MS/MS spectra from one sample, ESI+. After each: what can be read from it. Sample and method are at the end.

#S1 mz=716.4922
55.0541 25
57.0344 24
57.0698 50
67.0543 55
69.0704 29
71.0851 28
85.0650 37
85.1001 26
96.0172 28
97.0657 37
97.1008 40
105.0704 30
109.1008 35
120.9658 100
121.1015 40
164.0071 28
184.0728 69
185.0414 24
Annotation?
By mass alone: 121.1015 C9H13+, 109.1008 C8H13+, 105.0704 C8H9+, 97.1008 C7H13+, 85.0650 C5H9O+, 71.0851 C5H11+, 69.0704 C5H9+, 67.0543 C5H7+, 57.0698 C4H9+, 57.0344 C3H5O+, 55.0541 C4H7+. No confident formula. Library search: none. tR 8.6 min.

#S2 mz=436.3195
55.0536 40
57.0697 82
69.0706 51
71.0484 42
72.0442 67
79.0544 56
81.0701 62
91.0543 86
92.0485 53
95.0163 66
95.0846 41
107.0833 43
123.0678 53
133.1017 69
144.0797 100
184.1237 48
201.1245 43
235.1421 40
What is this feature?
By mass alone: 133.1017 C10H13+, 95.0846 C7H11+, 92.0485 C6H6N+, 91.0543 C7H7+, 81.0701 C6H9+, 79.0544 C6H7+, 72.0442 C3H6NO+, 69.0706 C5H9+, 57.0697 C4H9+, 55.0536 C4H7+. No confident formula. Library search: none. tR 8.5 min.

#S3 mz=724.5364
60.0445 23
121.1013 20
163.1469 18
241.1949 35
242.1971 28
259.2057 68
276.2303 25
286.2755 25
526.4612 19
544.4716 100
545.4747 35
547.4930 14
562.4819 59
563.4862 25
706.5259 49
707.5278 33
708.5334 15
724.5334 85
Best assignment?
Likely the lipid HexCer 35:4;O3 (C41H73NO9, [M+H]+). Estimated probability 0.75. tR 8.7 min.
Assigned peaks: 724.5334: precursor; 706.5259: C41H72NO8+ loss of H2O; 562.4819: C35H64NO4+ loss of C6H10O5; 547.4930: C32H67O6+ loss of C9H7NO3; 544.4716: C35H62NO3+ loss of C6H12O6; 526.4612: C35H60NO2+ loss of C6H14O7; 259.2057: C18H27O+; 241.1949: C18H25+; 121.1013: C9H13+; 60.0445: C2H6NO+

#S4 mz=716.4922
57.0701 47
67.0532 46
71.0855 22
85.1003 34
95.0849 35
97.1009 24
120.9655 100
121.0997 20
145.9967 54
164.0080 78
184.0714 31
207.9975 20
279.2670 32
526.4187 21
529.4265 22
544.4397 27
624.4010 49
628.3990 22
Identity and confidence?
By mass alone: 97.1009 C7H13+, 95.0849 C7H11+, 85.1003 C6H13+, 71.0855 C5H11+, 57.0701 C4H9+. No confident formula. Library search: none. tR 8.5 min.

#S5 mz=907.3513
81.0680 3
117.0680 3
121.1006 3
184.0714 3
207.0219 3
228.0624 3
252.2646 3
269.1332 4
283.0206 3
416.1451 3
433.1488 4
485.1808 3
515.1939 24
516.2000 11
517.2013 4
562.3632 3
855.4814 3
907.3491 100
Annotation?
[M+Na]+ of C53H58O8P2; best candidate, uncertain: CC(C)(c1ccccc1)c1ccc(OP2(=O)OCC3(CO2)COP(=O)(Oc2ccc(C(C)(C)c4ccccc4)cc2C(C)(C)c2ccccc2)OC3)c(C(C)(C)c2ccccc2)c1. This ion alone may not settle the call. Estimated probability 0.63. tR 8.8 min.
Assigned peaks: 907.3491: precursor; 269.1332: C21H17+; 121.1006: C9H13+

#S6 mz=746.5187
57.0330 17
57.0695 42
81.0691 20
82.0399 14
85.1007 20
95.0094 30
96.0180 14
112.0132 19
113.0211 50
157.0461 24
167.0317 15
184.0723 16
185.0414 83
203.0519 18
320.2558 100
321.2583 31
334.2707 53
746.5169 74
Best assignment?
A weak lead: HexCer 35:4;O3, C41H73NO9, [M+Na]+. This ion alone may not settle the call. Estimated probability 0.65. tR 8.6 min.
Assigned peaks: 746.5169: precursor; 334.2707: C19H37NNaO2+; 320.2558: C18H35NNaO2+; 203.0519: C6H12NaO6+; 185.0414: C6H10NaO5+; 184.0723: C10H11NNaO+; 167.0317: C6H8NaO4+; 157.0461: C5H10NaO4+; 113.0211: C3H6NaO3+; 95.0094: C3H4NaO2+; 85.1007: C6H13+; 81.0691: C6H9+; 57.0695: C4H9+; 57.0330: C3H5O+

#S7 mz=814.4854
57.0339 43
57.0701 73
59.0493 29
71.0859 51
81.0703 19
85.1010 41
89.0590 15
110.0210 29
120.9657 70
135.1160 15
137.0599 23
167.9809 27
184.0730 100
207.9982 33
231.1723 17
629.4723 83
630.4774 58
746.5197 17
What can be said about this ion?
Tentative composition C40H74NNaO12P+. Likely class: Glycerophospholipids. This scan alone may not settle the call. Estimated probability 0.79. tR 8.6 min.
Assigned peaks: 231.1723: C14H24NaO+; 207.9982: C3H8NNaO6P+; 137.0599: C8H9O2+; 135.1160: C10H15+; 110.0210: C3H5NNaO2+; 89.0590: C4H9O2+; 85.1010: C6H13+; 81.0703: C6H9+; 71.0859: C5H11+; 59.0493: C3H7O+; 57.0701: C4H9+; 57.0339: C3H5O+

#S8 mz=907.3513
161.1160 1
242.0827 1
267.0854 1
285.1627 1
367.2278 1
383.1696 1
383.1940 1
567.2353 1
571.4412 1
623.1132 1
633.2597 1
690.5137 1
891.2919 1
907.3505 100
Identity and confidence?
Tentative composition C53H58NaO8P2+. This ion alone may not settle the call. tR 8.8 min.

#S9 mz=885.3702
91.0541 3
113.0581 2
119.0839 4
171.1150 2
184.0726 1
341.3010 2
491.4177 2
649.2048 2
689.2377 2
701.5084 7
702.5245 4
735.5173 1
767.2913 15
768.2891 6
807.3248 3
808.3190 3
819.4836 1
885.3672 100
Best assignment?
[M+H]+ of C53H58O8P2; best candidate, uncertain: CC(C)(c1ccccc1)c1ccc(OP2(=O)OCC3(CO2)COP(=O)(Oc2ccc(C(C)(C)c4ccccc4)cc2C(C)(C)c2ccccc2)OC3)c(C(C)(C)c2ccccc2)c1. This scan alone may not settle the call. Estimated probability 0.64. tR 8.8 min.
Possible structures for C53H58O8P2 [M+H]+ (probability): CC(C)(c1ccccc1)c1ccc(OP2(=O)OCC3(CO2)COP(=O)(Oc2ccc(C(C)(C)c4ccccc4)cc2C(C)(C)c2ccccc2)OC3)c(C(C)(C)c2ccccc2)c1, p=64%; not listed, p=36%
Assigned peaks: 885.3672: precursor; 807.3248: C47H53O8P2+ loss of C6H6; 768.2891: C51H46O3P2+•; 649.2048: C42H35O3P2+; 91.0541: C7H7+

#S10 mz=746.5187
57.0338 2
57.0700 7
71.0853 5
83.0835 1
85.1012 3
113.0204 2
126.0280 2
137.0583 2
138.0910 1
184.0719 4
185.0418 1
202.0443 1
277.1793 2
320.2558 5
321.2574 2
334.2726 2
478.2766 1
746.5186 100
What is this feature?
By mass alone: 85.1012 C6H13+, 71.0853 C5H11+, 57.0700 C4H9+, 57.0338 C3H5O+. Ranked ion formulas (unconfirmed): C41H73NNaO9+, score 0.10. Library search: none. tR 8.5 min.

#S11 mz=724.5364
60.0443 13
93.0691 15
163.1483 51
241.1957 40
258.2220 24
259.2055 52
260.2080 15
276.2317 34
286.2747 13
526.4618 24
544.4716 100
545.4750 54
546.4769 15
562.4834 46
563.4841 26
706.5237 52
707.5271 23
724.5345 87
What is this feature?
Likely the lipid HexCer 35:4;O3 (C41H73NO9, [M+H]+). Estimated probability 0.76. tR 8.6 min.
Assigned peaks: 724.5345: precursor; 706.5237: C41H72NO8+ loss of H2O; 563.4841: C39H63O2+ loss of C2H11NO7; 562.4834: C35H64NO4+ loss of C6H10O5; 545.4750: C32H65O6+ loss of C9H9NO3; 544.4716: C35H62NO3+ loss of C6H12O6; 526.4618: C35H60NO2+ loss of C6H14O7; 286.2747: C17H36NO2+; 276.2317: C18H30NO+; 259.2055: C18H27O+; 258.2220: C18H28N+; 241.1957: C18H25+; 163.1483: C12H19+; 93.0691: C7H9+; 60.0443: C2H6NO+

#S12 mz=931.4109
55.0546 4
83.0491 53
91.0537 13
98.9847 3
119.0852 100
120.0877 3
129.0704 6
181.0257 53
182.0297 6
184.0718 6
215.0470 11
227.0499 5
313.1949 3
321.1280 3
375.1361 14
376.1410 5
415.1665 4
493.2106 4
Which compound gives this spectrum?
By mass alone: 129.0704 C10H9+, 119.0852 C9H11+, 91.0537 C7H7+, 83.0491 C5H7O+. No confident formula. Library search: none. tR 8.6 min.

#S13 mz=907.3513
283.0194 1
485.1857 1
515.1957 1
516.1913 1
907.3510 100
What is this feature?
Tentative composition C53H58NaO8P2+. This ion alone may not settle the call. Estimated probability 0.70. tR 8.7 min.

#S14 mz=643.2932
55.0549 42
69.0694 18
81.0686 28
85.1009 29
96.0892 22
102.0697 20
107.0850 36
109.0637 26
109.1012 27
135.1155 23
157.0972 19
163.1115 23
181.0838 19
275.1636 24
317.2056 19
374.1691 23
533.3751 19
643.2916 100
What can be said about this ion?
Tentative composition C33H50NaO7P2+. This ion alone may not settle the call. tR 9.0 min.

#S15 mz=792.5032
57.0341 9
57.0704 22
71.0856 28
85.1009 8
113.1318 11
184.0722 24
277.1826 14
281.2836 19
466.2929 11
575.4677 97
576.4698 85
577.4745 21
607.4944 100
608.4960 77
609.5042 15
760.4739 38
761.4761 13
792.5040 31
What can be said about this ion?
C40H75NO12P+; most likely C40H74NO12P as [M+H]+. No structure assigned. Estimated probability 0.82. tR 8.7 min.
Assigned peaks: 792.5040: precursor; 760.4739: C39H71NO11P+ loss of CH4O; 607.4944: C37H67O6+ loss of C3H8NO6P; 575.4677: C36H63O5+; 466.2929: C22H45NO7P+; 281.2836: C19H37O+; 277.1826: C20H23N+•; 184.0722: C5H15NO4P+; 113.1318: C8H17+; 85.1009: C6H13+; 71.0856: C5H11+; 57.0704: C4H9+; 57.0341: C3H5O+

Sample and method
Organism or sample type: Tunicata
Acquired on: 6545 Q-TOF LC/MS
Preparation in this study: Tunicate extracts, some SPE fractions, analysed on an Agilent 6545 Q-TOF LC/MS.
Material: tunicate
Method: Agilent 6545 Q-TOF LC/MS
Dataset: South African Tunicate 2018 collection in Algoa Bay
